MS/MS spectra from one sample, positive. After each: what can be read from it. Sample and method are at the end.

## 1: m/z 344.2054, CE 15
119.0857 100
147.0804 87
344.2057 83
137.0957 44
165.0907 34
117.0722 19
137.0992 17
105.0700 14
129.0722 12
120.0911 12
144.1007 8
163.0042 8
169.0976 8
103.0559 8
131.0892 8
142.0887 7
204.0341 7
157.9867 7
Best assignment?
Tentative composition C17H30NO6+. Elutes at 3.0 min.
Annotated peaks: 105.0700 C8H9+; 119.0857 C9H11+; 137.0957 C9H13O+; 144.1007 C7H14NO2+; 147.0804 C10H11O+ (C7H19NO5 lost); 165.0907 C10H13O2+ (C7H17NO4 lost); 344.2057 precursor

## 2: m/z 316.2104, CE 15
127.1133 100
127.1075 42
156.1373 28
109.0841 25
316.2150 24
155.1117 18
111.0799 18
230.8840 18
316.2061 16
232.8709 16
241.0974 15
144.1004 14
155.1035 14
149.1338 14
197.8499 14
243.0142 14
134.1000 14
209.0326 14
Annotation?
Tentative composition C16H30NO5+. This scan alone may not settle the call. Some main peaks are unassigned, so the spectrum may be mixed. Elutes at 3.2 min.

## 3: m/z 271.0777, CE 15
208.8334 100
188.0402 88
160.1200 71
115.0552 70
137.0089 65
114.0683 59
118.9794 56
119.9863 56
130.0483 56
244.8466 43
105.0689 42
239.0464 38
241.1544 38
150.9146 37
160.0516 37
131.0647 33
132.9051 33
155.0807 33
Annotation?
Low-mass fragments fit 115.0552 C9H7+. No confident formula. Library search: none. Elutes at 3.3 min.

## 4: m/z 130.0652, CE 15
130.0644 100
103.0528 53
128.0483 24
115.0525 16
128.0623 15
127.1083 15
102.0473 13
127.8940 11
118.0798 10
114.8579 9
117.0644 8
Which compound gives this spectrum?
The ion is C9H8N+. This scan alone may not settle the call. Elutes at 2.9 min.

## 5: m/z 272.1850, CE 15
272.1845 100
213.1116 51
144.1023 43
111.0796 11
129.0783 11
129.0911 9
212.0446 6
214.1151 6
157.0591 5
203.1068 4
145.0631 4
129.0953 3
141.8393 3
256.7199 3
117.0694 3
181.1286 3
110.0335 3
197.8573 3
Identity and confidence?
Tentative composition C14H26NO4+. Likely class: Fatty Acyls. Elutes at 3.0 min.
Annotated peaks: 111.0796 C7H11O+ (C7H15NO3 lost); 117.0694 C9H9+ (C5H17NO4 lost); 129.0911 C7H13O2+ (C7H13NO2 lost); 144.1023 C7H14NO2+ (C7H12O2 lost); 213.1116 C11H17O4+ (C3H9N lost); 272.1845 precursor

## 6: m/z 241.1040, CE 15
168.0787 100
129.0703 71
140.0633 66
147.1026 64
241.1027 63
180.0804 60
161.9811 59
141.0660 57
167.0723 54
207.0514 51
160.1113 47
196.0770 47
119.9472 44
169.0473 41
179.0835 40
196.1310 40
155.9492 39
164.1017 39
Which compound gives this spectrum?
Low-mass fragments fit 129.0703 C10H9+. No confident formula. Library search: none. Elutes at 2.8 min.

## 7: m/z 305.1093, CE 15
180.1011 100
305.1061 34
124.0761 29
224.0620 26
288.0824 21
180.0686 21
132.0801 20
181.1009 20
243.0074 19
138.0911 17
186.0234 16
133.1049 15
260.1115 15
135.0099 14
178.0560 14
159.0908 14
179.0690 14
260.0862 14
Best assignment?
Ranked ion formulas (unconfirmed): C12H22N2O3PS+ 0.19. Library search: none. The spectrum may be mixed. Elutes at 3.1 min.

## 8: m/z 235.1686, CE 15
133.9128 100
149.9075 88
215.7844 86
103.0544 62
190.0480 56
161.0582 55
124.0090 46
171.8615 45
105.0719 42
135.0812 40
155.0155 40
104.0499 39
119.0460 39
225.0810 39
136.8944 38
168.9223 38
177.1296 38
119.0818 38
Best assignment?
Tentative composition C15H23O2+. This scan alone may not settle the call. Some main peaks are unassigned, so the spectrum may be mixed. Elutes at 3.2 min.

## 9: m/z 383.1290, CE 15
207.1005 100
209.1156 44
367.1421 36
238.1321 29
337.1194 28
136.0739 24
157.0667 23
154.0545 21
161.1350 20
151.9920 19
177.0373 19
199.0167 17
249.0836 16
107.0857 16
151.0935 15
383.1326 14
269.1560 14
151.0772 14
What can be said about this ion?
Low-mass fragments fit 107.0857 C8H11+. No confident formula. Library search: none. Elutes at 3.2 min.

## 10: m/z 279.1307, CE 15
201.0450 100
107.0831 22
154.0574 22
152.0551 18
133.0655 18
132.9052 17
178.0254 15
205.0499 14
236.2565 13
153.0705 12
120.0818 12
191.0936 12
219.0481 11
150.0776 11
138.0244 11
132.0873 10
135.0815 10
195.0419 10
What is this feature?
The ion is C12H20N2NaO4+. This scan alone may not settle the call. Elutes at 3.1 min.

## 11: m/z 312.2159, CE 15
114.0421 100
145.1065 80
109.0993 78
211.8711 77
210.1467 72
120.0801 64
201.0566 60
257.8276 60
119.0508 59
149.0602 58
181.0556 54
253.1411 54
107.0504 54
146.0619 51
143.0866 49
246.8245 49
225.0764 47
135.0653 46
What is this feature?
Tentative composition C17H30NO4+. This scan alone may not settle the call. Some main peaks are unassigned, so the spectrum may be mixed. Elutes at 3.2 min.

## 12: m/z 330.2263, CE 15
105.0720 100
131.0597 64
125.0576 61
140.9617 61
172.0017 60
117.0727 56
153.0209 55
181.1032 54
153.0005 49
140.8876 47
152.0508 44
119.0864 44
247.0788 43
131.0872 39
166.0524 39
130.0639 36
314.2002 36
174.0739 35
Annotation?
Tentative composition C17H32NO5+. Another ion of the same compound would help confirm this. Some main peaks are unassigned, so the spectrum may be mixed. Elutes at 3.0 min.

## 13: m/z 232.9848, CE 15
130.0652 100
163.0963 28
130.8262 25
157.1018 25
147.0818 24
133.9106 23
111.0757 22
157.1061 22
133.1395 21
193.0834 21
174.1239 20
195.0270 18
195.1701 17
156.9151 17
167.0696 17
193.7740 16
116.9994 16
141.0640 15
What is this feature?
No confident formula. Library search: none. Elutes at 3.0 min.

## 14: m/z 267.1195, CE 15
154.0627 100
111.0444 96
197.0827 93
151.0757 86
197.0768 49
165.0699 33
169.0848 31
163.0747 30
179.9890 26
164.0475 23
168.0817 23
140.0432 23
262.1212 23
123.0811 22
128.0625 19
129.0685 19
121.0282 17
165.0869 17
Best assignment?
No confident formula. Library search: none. Elutes at 3.0 min.

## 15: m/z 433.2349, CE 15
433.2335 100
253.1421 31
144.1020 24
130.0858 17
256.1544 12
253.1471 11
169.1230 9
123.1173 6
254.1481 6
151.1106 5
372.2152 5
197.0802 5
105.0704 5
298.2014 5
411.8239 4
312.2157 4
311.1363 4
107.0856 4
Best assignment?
Tentative composition C20H37N2O6S+. This scan alone may not settle the call. Elutes at 3.2 min.
Annotated peaks: 105.0704 C8H9+; 107.0856 C8H11+; 123.1173 C9H15+; 130.0858 C6H12NO2+; 144.1020 C7H14NO2+; 151.1106 C10H15O+; 169.1230 C10H17O2+; 197.0802 C10H13O4+; 253.1421 C14H21O4+ (C6H16N2O2S lost); 253.1471 C11H25O4S+ (C9H12N2O2 lost); 256.1544 C13H22NO4+ (C7H15NO2S lost); 298.2014 C16H28NO4+ (C4H9NO2S lost); 312.2157 C17H30NO4+ (C3H7NO2S lost); 433.2335 precursor

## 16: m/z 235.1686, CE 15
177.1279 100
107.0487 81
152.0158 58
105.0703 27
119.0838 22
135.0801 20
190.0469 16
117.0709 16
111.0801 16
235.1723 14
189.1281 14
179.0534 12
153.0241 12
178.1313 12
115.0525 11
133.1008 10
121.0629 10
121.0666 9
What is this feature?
Tentative composition C15H23O2+. Elutes at 2.8 min.
Annotated peaks: 105.0703 C8H9+ (C7H14O2 lost); 107.0487 C7H7O+ (C8H16O lost); 111.0801 C7H11O+ (C8H12O lost); 117.0709 C9H9+ (C6H14O2 lost); 133.1008 C10H13+ (C5H10O2 lost); 135.0801 C9H11O+ (C6H12O lost); 177.1279 C12H17O+ (C3H6O lost); 189.1281 C13H17O+ (C2H6O lost)

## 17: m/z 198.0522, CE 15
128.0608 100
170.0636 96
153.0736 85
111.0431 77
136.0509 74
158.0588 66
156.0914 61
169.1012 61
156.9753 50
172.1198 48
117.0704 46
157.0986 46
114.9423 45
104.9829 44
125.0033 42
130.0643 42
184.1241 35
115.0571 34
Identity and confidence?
The ion is C10H9NNaO2+. Another ion of the same compound would help confirm this. Some main peaks are unassigned, so the spectrum may be mixed. Elutes at 2.9 min.

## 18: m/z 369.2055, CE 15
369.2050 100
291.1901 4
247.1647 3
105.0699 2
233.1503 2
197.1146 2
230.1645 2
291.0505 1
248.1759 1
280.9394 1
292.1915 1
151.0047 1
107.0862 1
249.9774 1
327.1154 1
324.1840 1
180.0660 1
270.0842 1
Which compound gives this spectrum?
Mass differences fit CH3NO to 324.1840. Low-mass fragments fit 107.0862 C8H11+, 105.0699 C8H9+. No confident formula. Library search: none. Elutes at 3.1 min.

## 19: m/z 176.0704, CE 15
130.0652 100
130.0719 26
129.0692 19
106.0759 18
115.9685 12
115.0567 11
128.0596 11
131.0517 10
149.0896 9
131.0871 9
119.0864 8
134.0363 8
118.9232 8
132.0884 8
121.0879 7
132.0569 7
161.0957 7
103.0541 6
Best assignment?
Ion C10H10NO2+, likely [M+H]+ of C10H9NO2; structure open. Elutes at 2.9 min.

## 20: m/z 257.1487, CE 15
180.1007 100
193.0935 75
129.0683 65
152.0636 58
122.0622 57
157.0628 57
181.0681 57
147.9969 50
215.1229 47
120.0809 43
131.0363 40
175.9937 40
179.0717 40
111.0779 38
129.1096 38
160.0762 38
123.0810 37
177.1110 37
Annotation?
Tentative composition C12H21N2O4+. Another ion of the same compound would help confirm this. Some main peaks are unassigned, so the spectrum may be mixed. Elutes at 3.1 min.

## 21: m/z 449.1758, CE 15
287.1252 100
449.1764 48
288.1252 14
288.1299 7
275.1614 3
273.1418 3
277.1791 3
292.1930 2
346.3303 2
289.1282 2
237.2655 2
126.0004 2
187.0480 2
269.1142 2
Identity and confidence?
Ion C21H30NaO9+, likely [M+Na]+ of C21H30O9; structure open. Elutes at 3.3 min.
Annotated peaks: 287.1252 C15H20NaO4+ (C6H10O5 lost); 449.1764 precursor

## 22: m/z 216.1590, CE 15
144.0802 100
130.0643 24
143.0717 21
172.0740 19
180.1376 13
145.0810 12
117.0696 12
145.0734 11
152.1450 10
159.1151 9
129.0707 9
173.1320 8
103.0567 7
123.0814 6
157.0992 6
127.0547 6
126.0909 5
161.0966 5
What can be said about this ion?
Tentative composition C11H22NO3+. Some main peaks are unassigned, so the spectrum may be mixed. Elutes at 2.8 min.

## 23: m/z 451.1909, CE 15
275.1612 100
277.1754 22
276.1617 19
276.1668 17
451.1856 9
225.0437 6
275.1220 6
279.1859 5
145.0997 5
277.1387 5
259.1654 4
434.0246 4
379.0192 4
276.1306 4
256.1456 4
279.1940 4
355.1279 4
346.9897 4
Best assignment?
Mass differences fit C6H8O6 to 275.1612. Ranked ion formulas (unconfirmed): C18H31N2O11+ 0.17. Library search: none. Elutes at 3.2 min.

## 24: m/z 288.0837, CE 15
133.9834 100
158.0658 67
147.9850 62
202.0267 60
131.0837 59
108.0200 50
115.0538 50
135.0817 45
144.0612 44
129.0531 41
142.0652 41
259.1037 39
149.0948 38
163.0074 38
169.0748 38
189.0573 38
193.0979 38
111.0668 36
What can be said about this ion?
Mass differences fit C6H12O6 to 108.0200. Low-mass fragments fit 142.0652 C10H8N+, 135.0817 C9H11O+. No confident formula. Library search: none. Elutes at 2.8 min.

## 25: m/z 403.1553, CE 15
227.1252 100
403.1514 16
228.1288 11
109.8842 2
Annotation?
The ion is C16H28NaO10+. This scan alone may not settle the call. Elutes at 3.1 min.
Annotated peaks: 227.1252 C10H20NaO4+ (C6H8O6 lost)

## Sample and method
Acquired on: Waters SYNAPT G2-S
